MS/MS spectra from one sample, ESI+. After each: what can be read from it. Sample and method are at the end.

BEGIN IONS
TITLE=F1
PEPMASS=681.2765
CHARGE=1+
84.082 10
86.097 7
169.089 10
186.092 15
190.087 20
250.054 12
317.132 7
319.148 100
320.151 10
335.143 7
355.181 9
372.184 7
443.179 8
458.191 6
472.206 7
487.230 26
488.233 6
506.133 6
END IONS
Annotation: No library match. Formula: undetermined. Fragments with one fitting formula: 86.097 C5H12N+, 84.082 C5H10N+. Retention time: 28.5 min.

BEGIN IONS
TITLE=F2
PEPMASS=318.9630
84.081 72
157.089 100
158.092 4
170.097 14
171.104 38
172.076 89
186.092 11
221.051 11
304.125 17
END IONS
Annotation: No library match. Formula: undetermined. Fragments with one fitting formula: 84.081 C5H10N+. Often a marker: 84.081 (lysine or pipecolate immonium); isomers are possible. Retention time: 28.5 min.

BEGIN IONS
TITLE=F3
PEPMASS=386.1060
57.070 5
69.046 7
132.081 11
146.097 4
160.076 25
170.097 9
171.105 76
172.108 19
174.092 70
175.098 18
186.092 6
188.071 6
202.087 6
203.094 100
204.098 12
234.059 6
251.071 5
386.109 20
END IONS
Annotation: Likely formula C20H19NO5S ([M+H]+, ion C20H20NO5S+). Likely class: Naphthalenes. Retention time: 28.5 min.
Assigned peaks: 386.109 precursor; 251.071 C16H11O3+; 234.059 C12H12NO2S+; 203.094 C12H13NO2+•; 202.087 C12H12NO2+; 188.071 C11H10NO2+; 186.092 C12H12NO+; 160.076 C10H10NO+; 146.097 C10H12N+; 132.081 C9H10N+; 57.070 C4H9+

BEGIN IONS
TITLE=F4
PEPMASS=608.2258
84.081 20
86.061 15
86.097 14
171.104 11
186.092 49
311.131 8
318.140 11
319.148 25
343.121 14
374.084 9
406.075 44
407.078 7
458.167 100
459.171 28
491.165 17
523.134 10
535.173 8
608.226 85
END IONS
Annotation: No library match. Formula: undetermined. Fragments with one fitting formula: 86.097 C5H12N+, 86.061 C4H8NO+, 84.081 C5H10N+. Often a marker: 84.081 (lysine or pipecolate immonium); isomers are possible. Retention time: 28.5 min.

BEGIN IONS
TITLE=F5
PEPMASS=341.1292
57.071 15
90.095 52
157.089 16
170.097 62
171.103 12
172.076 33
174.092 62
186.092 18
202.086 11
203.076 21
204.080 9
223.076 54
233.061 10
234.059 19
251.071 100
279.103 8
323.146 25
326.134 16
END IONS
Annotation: Tentative composition C17H22N2NaO2S+. Another ion of the same compound would help confirm this. Retention time: 28.5 min.

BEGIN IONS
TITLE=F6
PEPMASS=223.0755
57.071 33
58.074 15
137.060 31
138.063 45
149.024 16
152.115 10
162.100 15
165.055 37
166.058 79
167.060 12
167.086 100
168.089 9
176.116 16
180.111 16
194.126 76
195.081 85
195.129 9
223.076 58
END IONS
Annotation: Composition C15H11O2+; not identified further. Retention time: 28.4 min.

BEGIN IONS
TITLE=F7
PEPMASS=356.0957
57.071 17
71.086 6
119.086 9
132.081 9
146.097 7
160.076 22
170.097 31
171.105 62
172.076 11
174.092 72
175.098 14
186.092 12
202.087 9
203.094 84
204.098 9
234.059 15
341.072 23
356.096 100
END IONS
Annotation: Tentative composition C19H18NO4S+. Retention time: 28.5 min.
Candidates for C19H17NO4S [M+H]+, with the chance of each: (4-formylphenyl) 5-(dimethylamino)naphthalene-1-sulfonate, CN(C)c1cccc2c(S(=O)(=O)Oc3ccc(C=O)cc3)cccc12 0.23; (3-formylphenyl) 5-(dimethylamino)naphthalene-1-sulfonate, CN(C)c1cccc2c(S(=O)(=O)Oc3cccc(C=O)c3)cccc12 0.15; CN(C)c1cccc2c(S(=O)(=O)Oc3ccccc3C=O)cccc12 (in silico) 0.05; something else 0.57
Assigned peaks: 356.096 precursor; 341.072 C18H15NO4S+•; 234.059 C12H12NO2S+; 203.094 C12H13NO2+•; 202.087 C12H12NO2+; 186.092 C12H12NO+; 172.076 C11H10NO+; 160.076 C10H10NO+; 146.097 C10H12N+; 132.081 C9H10N+; 119.086 C9H11+; 71.086 C5H11+; 57.071 C4H9+

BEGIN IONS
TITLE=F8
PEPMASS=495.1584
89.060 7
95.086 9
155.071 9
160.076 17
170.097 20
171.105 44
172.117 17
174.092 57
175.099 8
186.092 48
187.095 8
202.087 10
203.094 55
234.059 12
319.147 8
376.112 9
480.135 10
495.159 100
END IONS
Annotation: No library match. Tentative formulas, best first: C26H27N2O6S+, score 0.11. Fragments with one fitting formula: 95.086 C7H11+, 89.060 C4H9O2+. Retention time: 28.5 min.

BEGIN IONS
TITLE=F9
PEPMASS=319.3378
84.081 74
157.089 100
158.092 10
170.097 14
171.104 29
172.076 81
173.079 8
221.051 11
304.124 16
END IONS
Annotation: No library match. Formula: undetermined. Fragments with one fitting formula: 84.081 C5H10N+. Often a marker: 84.081 (lysine or pipecolate immonium); isomers are possible. Retention time: 28.5 min.

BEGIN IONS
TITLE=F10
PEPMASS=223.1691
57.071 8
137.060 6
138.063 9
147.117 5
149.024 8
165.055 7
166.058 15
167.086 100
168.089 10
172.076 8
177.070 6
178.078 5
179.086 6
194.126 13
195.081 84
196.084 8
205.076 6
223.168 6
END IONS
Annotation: Tentative composition C14H23O2+. Much of the strong signal is not assigned to this ion. Retention time: 28.5 min.

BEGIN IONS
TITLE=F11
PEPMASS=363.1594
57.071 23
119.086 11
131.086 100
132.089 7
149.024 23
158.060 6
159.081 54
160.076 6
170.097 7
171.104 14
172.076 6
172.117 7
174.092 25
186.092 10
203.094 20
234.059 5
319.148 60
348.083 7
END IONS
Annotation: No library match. Formula: undetermined. Fragments with one fitting formula: 131.086 C10H11+, 119.086 C9H11+, 57.071 C4H9+. Retention time: 28.4 min.

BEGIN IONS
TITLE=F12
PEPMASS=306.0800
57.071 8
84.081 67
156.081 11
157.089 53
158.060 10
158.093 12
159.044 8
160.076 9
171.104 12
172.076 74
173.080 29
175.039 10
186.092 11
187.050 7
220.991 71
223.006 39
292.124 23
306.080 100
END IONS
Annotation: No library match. Tentative formulas, best first: C15H16NO4S+, score 0.70. Top candidate: [M+H]+ of C15H15NO4S. If C15H16NO4S+: main product ions: 223.006 C10H7O4S+, 186.092 C12H12NO+, 175.039 C10H7O3+, 172.076 C11H10NO+, 160.076 C10H10NO+, 159.044 C10H7O2+, 158.060 C10H8NO+, 156.081 C11H10N+, 84.081 C5H10N+, 57.071 C4H9+. Retention time: 28.4 min.

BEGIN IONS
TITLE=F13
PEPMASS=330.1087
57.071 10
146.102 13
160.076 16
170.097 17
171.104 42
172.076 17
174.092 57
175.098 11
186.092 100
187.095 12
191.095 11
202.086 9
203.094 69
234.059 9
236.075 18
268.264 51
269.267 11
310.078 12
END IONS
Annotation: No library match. Tentative formulas, best first: C16H16N3O5+, score 0.82. Top candidate: [M+H]+ of C16H15N3O5. If C16H16N3O5+: assigned ions: 186.092 C12H12NO+, 172.076 C11H10NO+, 160.076 C10H10NO+, 57.071 C4H9+. Retention time: 28.5 min.

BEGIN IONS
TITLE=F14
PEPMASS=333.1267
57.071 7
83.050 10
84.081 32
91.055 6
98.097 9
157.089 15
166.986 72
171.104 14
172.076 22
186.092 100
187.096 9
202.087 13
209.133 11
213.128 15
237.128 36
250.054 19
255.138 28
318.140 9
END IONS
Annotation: Likely formula C17H20N2O3S ([M+H]+, ion C17H21N2O3S+). Retention time: 28.4 min.
Assigned peaks: 255.138 C17H19O2+; 250.054 C12H12NO3S+; 237.128 C17H17O+; 213.128 C15H17O+; 209.133 C16H17+; 202.087 C12H12NO2+; 186.092 C12H12NO+; 172.076 C11H10NO+; 157.089 C11H11N+•; 98.097 C6H12N+; 91.055 C7H7+; 84.081 C5H10N+; 83.050 C5H7O+; 57.071 C4H9+

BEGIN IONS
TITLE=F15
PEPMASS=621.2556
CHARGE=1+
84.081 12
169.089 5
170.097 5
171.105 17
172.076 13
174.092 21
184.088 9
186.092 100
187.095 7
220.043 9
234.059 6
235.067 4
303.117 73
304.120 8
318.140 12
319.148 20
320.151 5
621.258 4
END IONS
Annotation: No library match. Formula: undetermined. Fragments with one fitting formula: 84.081 C5H10N+. Retention time: 28.5 min.

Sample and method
Source given for the study: environmental samples
Sample: material: fracking fluid; method: amino acid targeted analysis
Project: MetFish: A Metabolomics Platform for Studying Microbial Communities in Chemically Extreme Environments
